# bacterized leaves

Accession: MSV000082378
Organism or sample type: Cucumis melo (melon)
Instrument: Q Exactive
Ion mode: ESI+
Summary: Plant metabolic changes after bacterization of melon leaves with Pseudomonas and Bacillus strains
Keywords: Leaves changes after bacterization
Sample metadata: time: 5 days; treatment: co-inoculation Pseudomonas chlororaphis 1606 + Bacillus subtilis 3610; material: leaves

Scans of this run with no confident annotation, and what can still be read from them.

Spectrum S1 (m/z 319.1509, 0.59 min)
strong (>30%): 157.0974 [C7H13N2O2+ (loss of C6H10O5)]
medium (5-30%): 85.0398 [C3H5N2O+] 139.0867 [C7H11N2O+ (loss of C6H12O6)]
weak (<5%): 85.0287 [C4H5O2+] 97.0286 97.0396 127.0390 145.0498
Assignment: Tentative composition C13H23N2O7+. (p = 0.64)

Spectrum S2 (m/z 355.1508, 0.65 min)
strong (>30%): 164.0709 [C9H10NO2+ (loss of C7H13NO5)] 182.0815 [C9H12NO3+ (loss of C7H11NO4)]
medium (5-30%): 110.0602 [C6H8NO+] 136.0760 [C8H10NO+]
weak (<5%): 82.0653 126.0548 128.0707 138.0551 152.0706 319.1284
Assignment: Tentative composition C16H23N2O7+. Another ion of the same compound would help confirm this. (p = 0.78)

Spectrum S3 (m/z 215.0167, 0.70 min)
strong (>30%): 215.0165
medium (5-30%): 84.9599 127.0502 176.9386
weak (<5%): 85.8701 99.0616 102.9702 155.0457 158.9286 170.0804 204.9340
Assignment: Ion formula C6H8NaO7+; adduct and structure open. Another ion of the same compound would help confirm this.

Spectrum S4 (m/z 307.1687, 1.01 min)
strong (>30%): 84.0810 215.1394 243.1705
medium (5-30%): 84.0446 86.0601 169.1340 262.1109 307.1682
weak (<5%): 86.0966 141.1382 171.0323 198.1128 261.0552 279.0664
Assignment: Formula candidates: C13H27N2O4S+ 0.75. If right, neutral C13H26N2O4S, [M+H]+. If C13H27N2O4S+: assigned ions: 262.1109 C11H20NO4S+, 243.1705 C12H23N2O3+, 215.1394 C10H19N2O3+, 198.1128 C10H16NO3+, 169.1340 C9H17N2O+, 86.0601 C4H8NO+, 84.0810 C5H10N+, 84.0446 C4H6NO+. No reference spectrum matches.

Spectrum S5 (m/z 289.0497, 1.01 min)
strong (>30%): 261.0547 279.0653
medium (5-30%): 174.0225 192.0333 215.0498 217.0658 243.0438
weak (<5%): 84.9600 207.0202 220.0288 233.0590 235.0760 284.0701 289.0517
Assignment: Mass differences fit CO to 261.0547, C2H2O3 to 215.0498. Formula: undetermined. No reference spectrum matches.

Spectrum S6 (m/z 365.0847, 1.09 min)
strong (>30%): 185.0423 [C6H10NaO5+ (loss of C9H8O4)] 365.0835 [C15H18NaO9+ precursor]
medium (5-30%): 203.0314 [C9H8NaO4+ (loss of C6H10O5)]
weak (<5%): 150.8661 213.1777 228.9429 344.3520
Assignment: Tentative composition C15H18NaO9+. (p = 0.83).
Candidates for C15H18O9 [M+Na]+, with the chance of each: Caffeic acid 3-glucoside, O=C(O)C=Cc1ccc(O)c(OC2OC(CO)C(O)C(O)C2O)c1 (16%); Glucocaffeic acid, O=C(O)C=Cc1ccc(OC2OC(CO)C(O)C(O)C2O)c(O)c1 (5%); O=C(O)C(=Cc1ccc(O)cc1)OC1OC(CO)C(O)C(O)C1O (4%); not listed (75%)

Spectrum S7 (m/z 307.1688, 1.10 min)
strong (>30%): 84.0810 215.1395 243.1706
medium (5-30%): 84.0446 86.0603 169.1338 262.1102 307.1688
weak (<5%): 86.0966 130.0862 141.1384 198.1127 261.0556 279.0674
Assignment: Formula candidates: C13H27N2O4S+ 0.79. If right, neutral C13H26N2O4S, [M+H]+. If C13H27N2O4S+: fragment formulas: 262.1102 C11H20NO4S+, 243.1706 C12H23N2O3+, 215.1395 C10H19N2O3+, 169.1338 C9H17N2O+, 86.0603 C4H8NO+, 84.0810 C5H10N+, 84.0446 C4H6NO+. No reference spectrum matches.

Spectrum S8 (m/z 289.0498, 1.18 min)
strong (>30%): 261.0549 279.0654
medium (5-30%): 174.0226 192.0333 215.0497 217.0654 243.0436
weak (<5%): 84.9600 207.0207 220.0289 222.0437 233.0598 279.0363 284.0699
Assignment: Mass differences fit CO to 261.0549, C2H2O3 to 215.0497. Formula: undetermined. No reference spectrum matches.

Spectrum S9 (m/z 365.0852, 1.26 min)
strong (>30%): 185.0422 [C6H10NaO5+ (loss of C9H8O4)] 365.0844 [C15H18NaO9+ precursor]
medium (5-30%): 203.0320 [C9H8NaO4+ (loss of C6H10O5)]
weak (<5%): 205.9672 327.3782
Assignment: C15H18NaO9+; most likely C15H18O9 as [M+Na]+. No structure assigned. (p = 0.71).
Candidates for C15H18O9 [M+Na]+, with the chance of each: Caffeic acid 3-glucoside, O=C(O)C=Cc1ccc(O)c(OC2OC(CO)C(O)C(O)C2O)c1 (18%); Glucocaffeic acid, O=C(O)C=Cc1ccc(OC2OC(CO)C(O)C(O)C2O)c(O)c1 (7%); O=C(O)C(=Cc1ccc(O)cc1)OC1OC(CO)C(O)C(O)C1O (4%); not listed (71%)

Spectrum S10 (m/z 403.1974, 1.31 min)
strong (>30%): 121.0649 [C8H9O+] 205.1227 [C13H17O2+ (loss of C6H14O7)]
medium (5-30%): 83.0494 [C5H7O+] 93.0700 [C7H9+] 127.0752 [C7H11O2+] 155.1068 [C9H15O2+] 159.1170 [C12H15+] 187.1115 [C13H15O+] 223.1334 [C13H19O3+ (loss of C6H12O6)]
weak (<5%): 85.0650 91.0543 [C7H7+] 137.0966 [C9H13O+] 139.0756 149.0967 [C10H13O+]
Assignment: C19H31O9+; most likely C19H30O9 as [M+H]+. No structure assigned. (p = 0.84)

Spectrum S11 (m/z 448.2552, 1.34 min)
strong (>30%): 121.0649 [C8H9O+] 205.1227 [C13H17O2+] 223.1333 [C13H19O3+]
medium (5-30%): 93.0700 [C7H9+] 155.1069 [C9H15O2+] 159.1168 [C12H15+]
weak (<5%): 83.0494 114.9684 127.0756 [C7H11O2+] 173.8479 177.1277 [C12H17O+] 187.1121 [C13H15O+] 241.1438 [C13H21O4+] 315.3117
Assignment: Tentative composition C21H38NO9+. (p = 0.60)

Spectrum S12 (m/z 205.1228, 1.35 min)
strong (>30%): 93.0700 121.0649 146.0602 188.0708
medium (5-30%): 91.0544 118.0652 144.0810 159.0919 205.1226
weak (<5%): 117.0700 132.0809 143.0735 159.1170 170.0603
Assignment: Ion formula C13H17O2+; adduct and structure open. This scan alone may not settle the call. Some main peaks are unassigned, so the spectrum may be mixed.

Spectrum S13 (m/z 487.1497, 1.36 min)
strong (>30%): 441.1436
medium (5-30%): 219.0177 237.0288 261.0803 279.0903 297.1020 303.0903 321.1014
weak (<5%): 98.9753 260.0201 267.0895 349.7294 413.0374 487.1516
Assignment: Mass differences fit CH2O2 to 441.1436. Formula candidates: C19H27N4O9S+ 0.31. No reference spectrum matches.

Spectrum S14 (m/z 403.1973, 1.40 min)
strong (>30%): 121.0650 [C8H9O+] 205.1227 [C13H17O2+ (loss of C6H14O7)]
medium (5-30%): 93.0701 [C7H9+] 127.0755 [C7H11O2+] 155.1069 [C9H15O2+] 159.1171 [C12H15+] 187.1120 [C13H15O+] 223.1333 [C13H19O3+ (loss of C6H12O6)]
weak (<5%): 83.0495 [C5H7O+] 91.0544 95.0857 137.0964 149.0963 177.1277
Assignment: C19H31O9+; most likely C19H30O9 as [M+H]+. No structure assigned. (p = 0.84)

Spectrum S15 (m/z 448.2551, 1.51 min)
strong (>30%): 121.0649 [C8H9O+] 205.1227 [C13H17O2+] 223.1334 [C13H19O3+]
medium (5-30%): 93.0701 [C7H9+] 127.0754 [C7H11O2+] 155.1068 [C9H15O2+] 159.1171 [C12H15+] 187.1121 [C13H15O+] 241.1437 [C13H21O4+]
weak (<5%): 83.0494 [C5H7O+] 85.0651 95.0857 149.0963 [C10H13O+] 177.1274
Assignment: Tentative composition C21H38NO9+. (p = 0.60)

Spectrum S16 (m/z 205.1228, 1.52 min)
strong (>30%): 93.0701 [C7H9+ (loss of C6H8O2)] 121.0650 [C8H9O+ (loss of C5H8O)]
medium (5-30%): 91.0544 [C7H7+ (loss of C6H10O2)] 146.0603 188.0708 205.1227 [C13H17O2+ precursor]
weak (<5%): 95.0493 105.0701 118.0652 144.0815 145.1013 159.0921 159.1169 [C12H15+ (loss of CH2O2)] 177.1275
Assignment: Ion formula C13H17O2+; adduct and structure open. This scan alone may not settle the call. (p = 0.98)

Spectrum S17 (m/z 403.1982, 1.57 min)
strong (>30%): 121.0650 [C8H9O+] 205.1227 [C13H17O2+ (loss of C6H14O7)]
medium (5-30%): 93.0701 [C7H9+] 155.1072 [C9H15O2+] 159.1173 [C12H15+] 187.1119 [C13H15O+] 223.1331 [C13H19O3+ (loss of C6H12O6)]
weak (<5%): 83.0494 91.0545 [C7H7+] 127.0756 [C7H11O2+] 139.0755 149.0963 [C10H13O+] 177.1275 [C12H17O+] 403.2023
Assignment: C19H31O9+; most likely C19H30O9 as [M+H]+. No structure assigned. (p = 0.84)

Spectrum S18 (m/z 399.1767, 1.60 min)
strong (>30%): 182.0815 [C9H12NO3+] 194.0815 [C10H12NO3+] 212.0921 [C10H14NO4+ (loss of C8H13NO4)]
medium (5-30%): 152.0709 [C8H10NO2+] 166.0867 [C9H12NO2+] 243.1133 271.1078 [C15H15N2O3+ (loss of C3H12O5)] 363.1557 [C18H23N2O6+ (loss of 2 H2O)]
weak (<5%): 200.0919 229.0982 299.1029 [C16H15N2O4+ (loss of C2H12O4)] 317.1128 335.1254 381.1666
Assignment: Tentative composition C18H27N2O8+. (p = 0.84)

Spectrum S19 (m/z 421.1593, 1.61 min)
strong (>30%): 206.0427 [C8H9NNaO4+] 421.1585 [C18H26N2NaO8+ precursor]
medium (5-30%): 179.0563 208.0583 [C8H11NNaO4+] 221.0664 [C8H13O7+] 222.0739 [C9H13NNaO4+ (loss of C9H13NO4)] 234.0737 [C10H13NNaO4+ (loss of C8H13NO4)] 361.1385 [C16H22N2NaO6+ (loss of C2H4O2)] 403.1474 [C18H24N2NaO7+ (loss of H2O)]
weak (<5%): 162.0533 [C7H9NNaO2+] 192.0638 [C8H11NNaO3+] 205.0712 [C8H13O6+] 220.0581 [C9H11NNaO4+] 341.1115
Assignment: Tentative composition C18H26N2NaO8+. (p = 0.60)

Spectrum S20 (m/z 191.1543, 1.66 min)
strong (>30%): 148.1124 [C10H14N+ (loss of C2H5N)] 173.0602 191.1540 [C12H19N2+ precursor]
medium (5-30%): 105.9634 107.0499 145.0651 153.0834
Assignment: Tentative composition C12H19N2+. (p = 0.68).
Candidates for C12H18N2 [M+H]+, with the chance of each: 1-(2,3-dimethylphenyl)piperazine, Cc1cccc(N2CCNCC2)c1C (6%); 1-(2,6-dimethylphenyl)piperazine, Cc1cccc(C)c1N1CCNCC1 (5%); 1-(2,4-dimethylphenyl)piperazine, Cc1ccc(N2CCNCC2)c(C)c1 (4%); 1-(3,4-dimethylphenyl)piperazine, Cc1ccc(N2CCNCC2)cc1C (4%); not listed (81%)

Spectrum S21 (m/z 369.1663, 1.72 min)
strong (>30%): 164.0709 [C9H10NO2+] 182.0814 [C9H12NO3+ (loss of C8H13NO4)]
medium (5-30%): 110.0601 [C6H8NO+] 136.0759 [C8H10NO+]
weak (<5%): 126.0549 152.0708 175.0393 194.0819 207.0656 212.0913 259.1080
Assignment: Tentative composition C17H25N2O7+. Another ion of the same compound would help confirm this. (p = 0.90)

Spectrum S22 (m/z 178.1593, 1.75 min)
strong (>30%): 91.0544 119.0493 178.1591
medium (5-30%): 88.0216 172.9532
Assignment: Tentative composition C12H20N+. This scan alone may not settle the call.

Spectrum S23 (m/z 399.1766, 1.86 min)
strong (>30%): 194.0813 [C10H12NO3+] 212.0920 [C10H14NO4+ (loss of C8H13NO4)]
medium (5-30%): 152.0708 [C8H10NO2+] 271.1077 [C15H15N2O3+ (loss of C3H12O5)]
weak (<5%): 166.0866 [C9H12NO2+] 182.0814 243.1129 257.0927 299.1020 317.1132 335.1233 349.1387
Assignment: C18H27N2O8+; most likely C18H26N2O8 as [M+H]+. No structure assigned. (p = 0.74)

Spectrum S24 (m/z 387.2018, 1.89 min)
strong (>30%): 85.0286 [C4H5O2+] 123.1169 [C9H15+] 207.1383 [C13H19O2+ (loss of C6H12O6)]
medium (5-30%): 81.0700 [C6H9+] 109.1014 [C8H13+] 119.0856 [C9H11+] 121.1014 [C9H13+] 125.0599 [C7H9O2+] 147.1168 [C11H15+] 149.0961 [C10H13O+] 189.1275 [C13H17O+ (loss of C6H14O7)]
weak (<5%): 105.0701 [C8H9+] 145.1013 225.1479 [C13H21O3+ (loss of C6H10O5)]
Assignment: C19H31O8+; most likely C19H30O8 as [M+H]+. No structure assigned. Class: Prenol lipids. (p = 0.90).
Candidates for C19H30O8 [M+H]+, with the chance of each: CC(=O)C=C(O)C1=C(C)CC(OC2OC(CO)C(O)C(O)C2O)CC1(C)C (32%); CC(=O)C=CC12OC1(C)CC(OC1OC(CO)C(O)C(O)C1O)CC2(C)C (11%); Citroside A, CC(=O)C=C=C1C(C)(C)CC(O)CC1(C)OC1OC(CO)C(O)C(O)C1O (4%); not listed (53%)

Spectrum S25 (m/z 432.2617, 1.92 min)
strong (>30%): 123.1172 [C9H15+] 207.1382 [C13H19O2+] 218.1027 [C9H16NO5+]
medium (5-30%): 85.0292 [C4H5O2+] 95.0855 [C7H11+] 123.0806 [C8H11O+] 143.0342 [C6H7O4+] 149.0959 [C10H13O+] 163.0401 [C9H7O3+] 164.0428 189.1282 [C13H17O+] 221.0872 235.1782 327.0778
Assignment: Tentative composition C21H38NO8+. This scan alone may not settle the call. (p = 0.69)

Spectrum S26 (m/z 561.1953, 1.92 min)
strong (>30%): 203.0527 [C6H12NaO6+] 561.1957 [C26H34NaO12+ precursor]
medium (5-30%): 137.0599 [C8H9O2+] 381.1312 [C20H22NaO6+ (loss of C6H12O6)]
weak (<5%): 125.1444 134.8474 150.1478 175.0759 335.0988 466.8508
Assignment: Likely Tanegoside (Not validated), COc1cc(C2OCC(C(OC3OC(CO)C(O)C(O)C3O)c3ccc(O)c(OC)c3)C2CO)ccc1O or a close isomer (C26H34O12, [M+Na]+). Class: Lignan glycosides. (p = 0.86).
Candidates for C26H34O12 [M+Na]+, with the chance of each: Tanegoside (Not validated), COc1cc(C2OCC(C(OC3OC(CO)C(O)C(O)C3O)c3ccc(O)c(OC)c3)C2CO)ccc1O (18%); not listed (82%)

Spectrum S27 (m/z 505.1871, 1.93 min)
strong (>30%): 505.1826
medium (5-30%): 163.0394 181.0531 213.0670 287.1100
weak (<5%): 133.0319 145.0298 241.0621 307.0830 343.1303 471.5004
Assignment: Formula candidates: C24H34NaO8S+ 0.52. If right, neutral C24H34O8S, [M+Na]+. If C24H34NaO8S+: fragments: 307.0830 C10H20NaO7S+, 181.0531 C6H13O4S+, 163.0394 C9H7O3+, 133.0319 C5H9O2S+. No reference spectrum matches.

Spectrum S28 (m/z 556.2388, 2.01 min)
strong (>30%): 119.0494 [C8H7O+] 131.0492 [C9H7O+] 137.0599 [C8H9O2+] 151.0755 [C9H11O2+] 161.0598 [C10H9O2+] 163.0755 [C10H11O2+] 175.0756 [C11H11O2+]
medium (5-30%): 133.0648 [C9H9O+] 147.0440 [C9H7O2+] 179.0707 [C10H11O3+] 187.0756 [C12H11O2+] 205.0863 [C12H13O3+] 309.1125 311.1273
Assignment: [M+NH4]+ of C26H34O12; a weak lead is COc1cc(C(OC2OC(CO)C(O)C(O)C2O)C(CO)Oc2ccc(C=CCO)cc2OC)ccc1O or something close to it. (p = 0.53).
Candidates for C26H34O12 [M+NH4]+, with the chance of each: Citrusin A, COc1cc(C=CCO)ccc1OC(CO)C(O)c1ccc(OC2OC(CO)C(O)C(O)C2O)c(OC)c1 (30%); COc1ccc(C(OC2OC(CO)C(O)C(O)C2O)C(CO)Oc2ccc(C=CCO)cc2OC)cc1O (13%); COc1cc(C(OC2OC(CO)C(O)C(O)C2O)C(CO)Oc2ccc(C=CCO)cc2OC)ccc1O (11%); COc1cc(C(O)C(CO)Oc2ccc(C=CCOC3OC(CO)C(O)C(O)C3O)cc2OC)ccc1O (7%); COc1cc(C(O)C(COC2OC(CO)C(O)C(O)C2O)Oc2ccc(C=CCO)cc2OC)ccc1O (7%); not listed (32%)

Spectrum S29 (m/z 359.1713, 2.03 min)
strong (>30%): 179.1068 [C11H15O2+ (loss of C6H12O6)] 197.1174 [C11H17O3+ (loss of C6H10O5)]
medium (5-30%): 85.0286 [C4H5O2+] 107.0855 [C8H11+] 127.0391 [C6H7O3+] 133.1011 [C10H13+] 135.1168 [C10H15+] 161.0966 [C11H13O+ (loss of C6H14O7)]
weak (<5%): 83.0497 97.0284 138.0925 207.0656 266.7292 285.1234
Assignment: [M+H]+ of C17H26O8; a weak lead is CC1(C)CC(OC2OC(CO)C(O)C(O)C2O)CC2(C)OC(=O)C=C12 or something close to it. Class: Organooxygen compounds. (p = 0.62).
Candidates for C17H26O8 [M+H]+, with the chance of each: CC1(C)CC(OC2OC(CO)C(O)C(O)C2O)CC2(C)OC(=O)C=C12 (62%); not listed (38%)
